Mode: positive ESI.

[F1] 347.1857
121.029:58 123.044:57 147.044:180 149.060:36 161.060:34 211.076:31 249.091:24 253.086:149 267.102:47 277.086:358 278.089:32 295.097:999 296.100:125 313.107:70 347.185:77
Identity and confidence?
Composition C20H27O5+; not identified further. This scan alone may not settle the call. Some main peaks are unassigned, so the spectrum may be mixed. Elutes at 3.0 min.

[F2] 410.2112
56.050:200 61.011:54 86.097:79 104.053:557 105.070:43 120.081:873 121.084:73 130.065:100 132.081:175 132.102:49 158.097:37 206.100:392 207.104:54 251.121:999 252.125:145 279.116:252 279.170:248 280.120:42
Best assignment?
Tentatively Met-Phe-Leu, CSCCC(N)C(=O)NC(Cc1ccccc1)C(=O)NC(CC(C)C)C(=O)O or a related isomer (C20H31N3O4S, [M+H]+). Class: Polypeptides. Estimated probability 0.55. Elutes at 3.0 min.
Peak assignments: m/z 56.050 C3H6N+; m/z 61.011 C2H5S+; m/z 86.097 C5H12N+; m/z 104.053 C4H10NS+; m/z 105.070 C8H9+; m/z 120.081 C8H10N+; m/z 130.065 C9H8N+; m/z 132.081 C9H10N+; m/z 132.102 C6H14NO2+; m/z 206.100 C12H16NS+; m/z 251.121 C13H19N2OS+ (loss of C7H13NO3); m/z 279.116 C14H19N2O2S+ (loss of C6H13NO2); m/z 279.170 C15H23N2O3+ (loss of C5H9NOS)
Candidates for C20H31N3O4S [M+H]+, with the chance of each: Met-Phe-Leu, CSCCC(N)C(=O)NC(Cc1ccccc1)C(=O)NC(CC(C)C)C(=O)O (0.55); Met-Phe-Ile, CCC(C)C(NC(=O)C(Cc1ccccc1)NC(=O)C(N)CCSC)C(=O)O (0.06); something else (0.39)

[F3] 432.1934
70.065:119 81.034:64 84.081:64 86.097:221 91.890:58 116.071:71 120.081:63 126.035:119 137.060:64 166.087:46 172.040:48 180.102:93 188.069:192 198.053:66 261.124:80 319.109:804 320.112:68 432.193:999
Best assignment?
Tentatively Met-Leu-Phe acetate salt, CSCCC(N)C(=O)NC(CC(C)C)C(=O)NC(Cc1ccccc1)C(=O)O or a related isomer (C20H31N3O4S, [M+Na]+). This ion alone may not settle the call. Estimated probability 0.52. Elutes at 3.0 min.
Peak assignments: m/z 70.065 C4H8N+; m/z 81.034 C5H5O+; m/z 84.081 C5H10N+; m/z 86.097 C5H12N+; m/z 116.071 C5H10NO2+; m/z 120.081 C8H10N+; m/z 126.035 C4H9NNaS+; m/z 137.060 C8H9O2+; m/z 166.087 C9H12NO2+; m/z 180.102 C10H14NO2+; m/z 188.069 C9H11NNaO2+; m/z 198.053 C10H9NNaO2+; m/z 319.109 C14H20N2NaO3S+ (loss of C6H11NO); m/z 432.193 C20H31N3NaO4S+ (precursor)

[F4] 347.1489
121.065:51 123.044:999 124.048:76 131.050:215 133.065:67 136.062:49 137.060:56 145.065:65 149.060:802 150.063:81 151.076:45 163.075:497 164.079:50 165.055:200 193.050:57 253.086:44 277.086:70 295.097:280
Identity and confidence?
Tentatively Hirsutanonol, O=C(CCc1ccc(O)c(O)c1)CC(O)CCc1ccc(O)c(O)c1 or a related isomer (C19H22O6, [M+H]+). Estimated probability 0.51. Elutes at 3.1 min.
Peak assignments: m/z 121.065 C8H9O+; m/z 123.044 C7H7O2+; m/z 131.050 C9H7O+; m/z 133.065 C9H9O+; m/z 137.060 C8H9O2+; m/z 145.065 C10H9O+; m/z 149.060 C9H9O2+ (loss of C10H14O4); m/z 151.076 C9H11O2+ (loss of C10H12O4); m/z 163.075 C10H11O2+ (loss of C9H12O4); m/z 165.055 C9H9O3+ (loss of C10H14O3); m/z 193.050 C10H9O4+ (loss of C9H14O2); m/z 253.086 C16H13O3+ (loss of C3H10O3); m/z 277.086 C18H13O3+ (loss of CH10O3); m/z 295.097 C18H15O4+ (loss of CH8O2)
Candidates for C19H22O6 [M+H]+, with the chance of each: Hirsutanonol, O=C(CCc1ccc(O)c(O)c1)CC(O)CCc1ccc(O)c(O)c1 (0.23); 1,7-bis(3,4-dihydroxyphenyl)-6-hydroxyheptan-3-one, O=C(CCc1ccc(O)c(O)c1)CCC(O)Cc1ccc(O)c(O)c1 (0.21); something else (0.56)

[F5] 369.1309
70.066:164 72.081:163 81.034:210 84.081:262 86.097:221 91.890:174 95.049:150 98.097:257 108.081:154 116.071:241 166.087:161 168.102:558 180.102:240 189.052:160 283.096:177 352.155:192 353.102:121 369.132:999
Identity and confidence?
Low-mass fragments fit 166.087 C9H12NO2+, 116.071 C5H10NO2+, 108.081 C7H10N+, 98.097 C6H12N+, 95.049 C6H7O+, 86.097 C5H12N+, 84.081 C5H10N+, 81.034 C5H5O+, 72.081 C4H10N+, 70.066 C4H8N+. Commonly read as 86.097 (leucine or isoleucine immonium), 84.081 (lysine or pipecolate immonium), 70.066 (proline immonium), though other structures fit. Elutes at 3.1 min.

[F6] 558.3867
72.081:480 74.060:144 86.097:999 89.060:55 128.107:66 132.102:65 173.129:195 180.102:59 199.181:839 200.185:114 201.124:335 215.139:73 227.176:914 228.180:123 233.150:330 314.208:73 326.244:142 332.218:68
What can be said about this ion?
Tentatively CCC(C)C(NC(=O)C(N)CC(C)C)C(=O)NC(CO)C(=O)NC(CC(C)C)C(=O)NC(CC(C)C)C(=O)O or a related isomer (C27H51N5O7, [M+H]+). Estimated probability 0.51. Elutes at 3.2 min.
Peak assignments: m/z 72.081 C4H10N+; m/z 74.060 C3H8NO+; m/z 86.097 C5H12N+; m/z 128.107 C7H14NO+; m/z 132.102 C6H14NO2+; m/z 173.129 C8H17N2O2+; m/z 180.102 C10H14NO2+; m/z 199.181 C11H23N2O+; m/z 201.124 C9H17N2O3+; m/z 215.139 C10H19N2O3+; m/z 227.176 C12H23N2O2+; m/z 233.150 C10H21N2O4+; m/z 314.208 C15H28N3O4+; m/z 326.244 C17H32N3O3+; m/z 332.218 C15H30N3O5+

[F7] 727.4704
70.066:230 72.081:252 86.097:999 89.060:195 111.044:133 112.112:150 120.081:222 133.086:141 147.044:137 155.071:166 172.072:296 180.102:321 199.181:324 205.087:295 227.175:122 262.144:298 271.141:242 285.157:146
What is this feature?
Low-mass fragments fit 172.072 C6H10N3O3+, 155.071 C8H11O3+, 133.086 C6H13O3+, 120.081 C8H10N+, 112.112 C7H14N+, 111.044 C6H7O2+, 89.060 C4H9O2+, 86.097 C5H12N+, 72.081 C4H10N+, 70.066 C4H8N+. Commonly read as 120.081 (phenylalanine immonium), 89.060 (polyethylene glycol unit), 86.097 (leucine or isoleucine immonium), though other structures fit. Elutes at 3.2 min.

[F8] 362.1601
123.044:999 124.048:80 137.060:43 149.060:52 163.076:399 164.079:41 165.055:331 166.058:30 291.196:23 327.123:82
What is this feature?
Tentatively 1,7-bis(3,4-dihydroxyphenyl)heptane-3,5-dione, O=C(CCc1ccc(O)c(O)c1)CC(=O)CCc1ccc(O)c(O)c1 or a related isomer (C19H20O6, [M+NH4]+). Estimated probability 0.50. Elutes at 3.2 min.
Peak assignments: m/z 123.044 C7H7O2+; m/z 137.060 C8H9O2+; m/z 149.060 C9H9O2+; m/z 163.076 C10H11O2+ (loss of C9H13NO4); m/z 165.055 C9H9O3+ (loss of C10H15NO3); m/z 327.123 C19H19O5+ (loss of H2O + NH3)
Candidates for C19H20O6 [M+NH4]+, with the chance of each: 1,7-bis(3,4-dihydroxyphenyl)heptane-3,5-dione, O=C(CCc1ccc(O)c(O)c1)CC(=O)CCc1ccc(O)c(O)c1 (0.28); 1,7-bis(3,4-dihydroxyphenyl)-6-hydroxyhept-4-en-3-one, O=C(C=CC(O)Cc1ccc(O)c(O)c1)CCc1ccc(O)c(O)c1 (0.13); something else (0.59)

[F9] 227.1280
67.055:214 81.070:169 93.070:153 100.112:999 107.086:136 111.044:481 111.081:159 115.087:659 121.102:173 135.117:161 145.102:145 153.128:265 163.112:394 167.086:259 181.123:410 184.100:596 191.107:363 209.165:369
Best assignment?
Mass differences fit 2 H2O to 191.107, CH2O2 to 181.123, CH2O2 + H2O to 163.112, C2H2O3 to 153.128. Low-mass fragments fit 163.112 C11H15O+, 153.128 C10H17O+, 135.117 C10H15+, 121.102 C9H13+, 111.081 C7H11O+, 111.044 C6H7O2+, 107.086 C8H11+, 93.070 C7H9+, 81.070 C6H9+, 67.055 C5H7+. Elutes at 3.2 min.

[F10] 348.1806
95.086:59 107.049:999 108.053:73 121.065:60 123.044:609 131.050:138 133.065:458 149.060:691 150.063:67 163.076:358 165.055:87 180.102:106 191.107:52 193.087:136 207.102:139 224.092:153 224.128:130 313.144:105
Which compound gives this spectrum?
Tentatively O=C(CCc1ccc(O)c(O)c1)CC(O)CCc1ccc(O)cc1 or a related isomer (C19H22O5, [M+NH4]+). Estimated probability 0.51. Elutes at 3.3 min.
Peak assignments: m/z 95.086 C7H11+; m/z 107.049 C7H7O+; m/z 121.065 C8H9O+; m/z 123.044 C7H7O2+; m/z 131.050 C9H7O+; m/z 133.065 C9H9O+; m/z 149.060 C9H9O2+ (loss of C10H17NO3); m/z 163.076 C10H11O2+ (loss of C9H15NO3); m/z 165.055 C9H9O3+ (loss of C10H17NO2); m/z 180.102 C10H14NO2+ (loss of C9H12O3); m/z 191.107 C12H15O2+ (loss of C7H11NO3); m/z 193.087 C11H13O3+ (loss of C8H13NO2); m/z 207.102 C12H15O3+ (loss of C7H11NO2); m/z 224.092 C11H14NO4+ (loss of C8H12O); m/z 224.128 C12H18NO3+ (loss of C7H8O2); m/z 313.144 C19H21O4+ (loss of H2O + NH3)
Candidates for C19H22O5 [M+NH4]+, with the chance of each: O=C(CCc1ccc(O)c(O)c1)CC(O)CCc1ccc(O)cc1 (0.25); O=C(CCc1ccc(O)c(O)c1)CCC(O)Cc1ccc(O)cc1 (in silico) (0.03); something else (0.72)

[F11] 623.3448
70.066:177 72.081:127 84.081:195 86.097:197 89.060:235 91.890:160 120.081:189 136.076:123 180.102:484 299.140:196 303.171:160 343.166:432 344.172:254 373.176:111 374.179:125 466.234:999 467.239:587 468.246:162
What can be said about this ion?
Best ion formula, uncertain: C34H47N4O7+. Estimated probability 0.59. Elutes at 3.3 min.
Peak assignments: m/z 70.066 C4H8N+; m/z 72.081 C4H10N+; m/z 84.081 C5H10N+; m/z 86.097 C5H12N+; m/z 120.081 C8H10N+; m/z 136.076 C8H10NO+; m/z 180.102 C10H14NO2+; m/z 299.140 C17H19N2O3+; m/z 303.171 C17H23N2O3+; m/z 343.166 C19H23N2O4+; m/z 373.176 C20H25N2O5+; m/z 466.234 C26H32N3O5+ (loss of C8H15NO2)

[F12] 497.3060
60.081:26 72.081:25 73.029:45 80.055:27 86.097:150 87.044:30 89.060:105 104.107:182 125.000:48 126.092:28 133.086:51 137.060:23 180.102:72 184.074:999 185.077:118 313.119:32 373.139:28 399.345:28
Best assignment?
Low-mass fragments fit 133.086 C6H13O3+, 104.107 C5H14NO+, 89.060 C4H9O2+, 86.097 C5H12N+. Commonly read as 104.107 (choline), though other structures fit. Elutes at 3.4 min.

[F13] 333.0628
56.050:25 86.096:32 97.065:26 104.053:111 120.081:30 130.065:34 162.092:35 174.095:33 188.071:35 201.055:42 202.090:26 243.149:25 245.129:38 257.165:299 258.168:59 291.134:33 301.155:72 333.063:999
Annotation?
Best ion formula, uncertain: C12H14N4NaO4S+. This ion alone may not settle the call. Elutes at 3.4 min.

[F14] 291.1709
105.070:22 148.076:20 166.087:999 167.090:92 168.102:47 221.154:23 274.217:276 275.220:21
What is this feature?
Best ion formula, uncertain: C16H23N2O3+. This spectrum alone may not be enough to confirm it. Estimated probability 0.76. Elutes at 3.4 min.
Peak assignments: m/z 166.087 C9H12NO2+ (loss of C7H11NO); m/z 168.102 C9H14NO2+ (loss of C7H9NO)
Candidates for C16H22N2O3 [M+H]+, with the chance of each: O=C(O)C(CCc1ccccc1)NC1CCCCNC1=O (in silico) (0.11); something else (0.89)

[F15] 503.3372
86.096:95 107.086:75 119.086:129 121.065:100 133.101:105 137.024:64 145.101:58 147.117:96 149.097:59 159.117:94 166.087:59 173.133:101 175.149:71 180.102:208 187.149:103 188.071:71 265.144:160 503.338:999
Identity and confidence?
Low-mass fragments fit 173.133 C13H17+, 159.117 C12H15+, 149.097 C10H13O+, 147.117 C11H15+, 145.101 C11H13+, 133.101 C10H13+, 121.065 C8H9O+, 119.086 C9H11+, 107.086 C8H11+, 86.096 C5H12N+. Commonly read as 86.096 (leucine or isoleucine immonium), though other structures fit. Elutes at 3.5 min.

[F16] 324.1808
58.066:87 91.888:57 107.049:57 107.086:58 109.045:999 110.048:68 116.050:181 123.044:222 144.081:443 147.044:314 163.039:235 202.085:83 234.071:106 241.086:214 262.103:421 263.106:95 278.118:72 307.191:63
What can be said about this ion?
Best ion formula, uncertain: C17H26NO5+. Some main peaks are unassigned, so the spectrum may be mixed. Elutes at 3.5 min.

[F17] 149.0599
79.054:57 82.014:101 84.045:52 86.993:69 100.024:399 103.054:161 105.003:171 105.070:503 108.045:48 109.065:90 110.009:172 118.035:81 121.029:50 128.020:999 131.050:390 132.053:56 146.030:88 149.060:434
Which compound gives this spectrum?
C9H9O2+; most likely C9H8O2 as [M+H]+. No structure assigned. Some main peaks are unassigned, so the spectrum may be mixed. Elutes at 3.5 min.

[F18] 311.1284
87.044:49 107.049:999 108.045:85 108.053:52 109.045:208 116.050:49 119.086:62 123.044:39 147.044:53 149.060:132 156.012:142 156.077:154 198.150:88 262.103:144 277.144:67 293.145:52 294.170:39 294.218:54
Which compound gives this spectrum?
C19H19O4+; most likely C19H18O4 as [M+H]+. No structure assigned. This scan alone may not settle the call. Estimated probability 0.77. Elutes at 3.5 min.
Peak assignments: m/z 87.044 C4H7O2+; m/z 107.049 C7H7O+; m/z 119.086 C9H11+ (loss of C10H8O4); m/z 147.044 C9H7O2+ (loss of C10H12O2); m/z 149.060 C9H9O2+ (loss of C10H10O2)

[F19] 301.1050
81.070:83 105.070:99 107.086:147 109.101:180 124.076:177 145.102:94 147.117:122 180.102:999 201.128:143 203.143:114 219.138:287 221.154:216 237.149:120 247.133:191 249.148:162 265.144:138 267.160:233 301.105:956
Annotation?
Best ion formula, uncertain: C15H18NaO5+. This ion alone may not settle the call. Some main peaks are unassigned, so the spectrum may be mixed. Elutes at 3.5 min.

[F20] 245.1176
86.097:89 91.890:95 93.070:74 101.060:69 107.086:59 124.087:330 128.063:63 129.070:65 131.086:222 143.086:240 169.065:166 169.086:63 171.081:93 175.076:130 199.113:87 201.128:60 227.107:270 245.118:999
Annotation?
Mass differences fit H2O to 227.107, CO2 to 201.128, CH2O2 to 199.113. Low-mass fragments fit 143.086 C11H11+, 131.086 C10H11+, 129.070 C10H9+, 124.087 C6H10N3+, 107.086 C8H11+, 101.060 C5H9O2+, 93.070 C7H9+, 86.097 C5H12N+. Commonly read as 86.097 (leucine or isoleucine immonium), though other structures fit. Elutes at 3.5 min.

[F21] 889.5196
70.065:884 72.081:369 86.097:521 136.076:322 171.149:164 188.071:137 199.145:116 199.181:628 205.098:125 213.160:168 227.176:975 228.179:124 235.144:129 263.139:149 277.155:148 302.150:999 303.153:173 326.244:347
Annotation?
Tentatively CC(C)CC(N)C(=O)NC(CC(C)C)C(=O)NC(C(=O)NC(C(=O)NC(Cc1ccc(O)cc1)C(=O)N1CCCC1C(=O)NC(Cc1c[nH]c2ccccc12)C(=O)O)C(C)C)C(C)C or a related isomer (C47H68N8O9, [M+H]+). Estimated probability 0.62. Elutes at 3.5 min.
Peak assignments: m/z 70.065 C4H8N+; m/z 72.081 C4H10N+; m/z 86.097 C5H12N+; m/z 136.076 C8H10NO+; m/z 171.149 C9H19N2O+; m/z 188.071 C11H10NO2+; m/z 199.145 C10H19N2O2+; m/z 199.181 C11H23N2O+; m/z 205.098 C11H13N2O2+; m/z 213.160 C11H21N2O2+; m/z 227.176 C12H23N2O2+; m/z 235.144 C13H19N2O2+; m/z 263.139 C14H19N2O3+; m/z 277.155 C15H21N2O3+; m/z 302.150 C16H20N3O3+; m/z 326.244 C17H32N3O3+
Candidates for C47H68N8O9 [M+H]+, with the chance of each: CC(C)CC(N)C(=O)NC(CC(C)C)C(=O)NC(C(=O)NC(C(=O)NC(Cc1ccc(O)cc1)C(=O)N1CCCC1C(=O)NC(Cc1c[nH]c2ccccc12)C(=O)O)C(C)C)C(C)C (0.62); something else (0.38)

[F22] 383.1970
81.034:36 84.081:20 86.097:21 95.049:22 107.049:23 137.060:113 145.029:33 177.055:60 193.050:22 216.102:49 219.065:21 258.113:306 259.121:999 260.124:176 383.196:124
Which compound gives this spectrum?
Best ion formula, uncertain: C22H27N2O4+. Estimated probability 0.72. Elutes at 3.6 min.
Peak assignments: m/z 137.060 C8H9O2+; m/z 177.055 C10H9O3+; m/z 216.102 C13H14NO2+ (loss of C9H13NO2); m/z 258.113 C15H16NO3+ (loss of C7H11NO); m/z 259.121 C15H17NO3+•; m/z 383.196 C22H27N2O4+ (precursor)

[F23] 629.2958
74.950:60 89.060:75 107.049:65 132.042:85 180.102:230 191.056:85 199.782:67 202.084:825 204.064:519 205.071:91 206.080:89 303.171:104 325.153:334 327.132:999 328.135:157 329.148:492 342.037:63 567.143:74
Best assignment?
Best ion formula, uncertain: C33H42N4NaO7+. Class: Tetrapyrroles and derivatives. Estimated probability 0.80. Elutes at 3.6 min.
Peak assignments: m/z 107.049 C7H7O+; m/z 132.042 C6H7NNaO+; m/z 180.102 C10H14NO2+; m/z 191.056 C7H11O6+; m/z 202.084 C10H13NNaO2+; m/z 204.064 C9H11NNaO3+; m/z 205.071 C8H13O6+; m/z 206.080 C9H13NNaO3+; m/z 303.171 C17H23N2O3+; m/z 325.153 C17H22N2NaO3+; m/z 327.132 C16H20N2NaO4+; m/z 329.148 C16H22N2NaO4+

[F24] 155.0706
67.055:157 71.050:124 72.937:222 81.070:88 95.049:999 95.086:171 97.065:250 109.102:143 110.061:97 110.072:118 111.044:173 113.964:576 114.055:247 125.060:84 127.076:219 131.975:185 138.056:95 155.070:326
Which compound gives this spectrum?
C8H11O3+; most likely C8H10O3 as [M+H]+. No structure assigned. Estimated probability 0.71. Elutes at 3.6 min.
Peak assignments: m/z 67.055 C5H7+ (loss of C3H4O3); m/z 71.050 C4H7O+ (loss of C4H4O2); m/z 81.070 C6H9+ (loss of C2H2O3); m/z 95.049 C6H7O+ (loss of C2H4O2); m/z 97.065 C6H9O+ (loss of C2H2O2); m/z 111.044 C6H7O2+ (loss of C2H4O); m/z 125.060 C7H9O2+ (loss of CH2O); m/z 127.076 C7H11O2+ (loss of CO); m/z 155.070 C8H11O3+ (precursor)

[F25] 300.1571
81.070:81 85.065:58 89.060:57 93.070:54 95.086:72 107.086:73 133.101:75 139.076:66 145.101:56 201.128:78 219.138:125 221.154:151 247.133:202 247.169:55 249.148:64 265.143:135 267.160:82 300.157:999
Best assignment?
[M+Na]+ of C16H23NO3, probably O=C(CCCCc1ccc(O)c(O)c1)N1CCCCC1. Class: Piperidines. This ion alone may not settle the call. Estimated probability 0.75. Elutes at 3.6 min.
Peak assignments: m/z 81.070 C6H9+; m/z 85.065 C5H9O+; m/z 93.070 C7H9+; m/z 95.086 C7H11+; m/z 107.086 C8H11+ (loss of C8H12NNaO3); m/z 133.101 C10H13+ (loss of C6H10NNaO3); m/z 139.076 C8H11O2+ (loss of C8H12NNaO); m/z 145.101 C11H13+ (loss of C5H10NNaO3); m/z 201.128 C14H17O+ (loss of C2H6NNaO2); m/z 219.138 C14H19O2+ (loss of C2H4NNaO); m/z 221.154 C14H21O2+ (loss of C2H2NNaO); m/z 247.133 C15H19O3+ (loss of CH4NNa); m/z 247.169 C16H23O2+ (loss of NNaO); m/z 249.148 C15H21O3+ (loss of CH2NNa); m/z 300.157 C16H23NNaO3+ (precursor)

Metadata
Species: Homo sapiens
Instrument: Q Exactive
Preparation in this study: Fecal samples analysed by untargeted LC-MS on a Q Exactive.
Material: feces
Clinical group: inflammatory bowel disease
Dataset: IBD Stool Samples Metabolomics
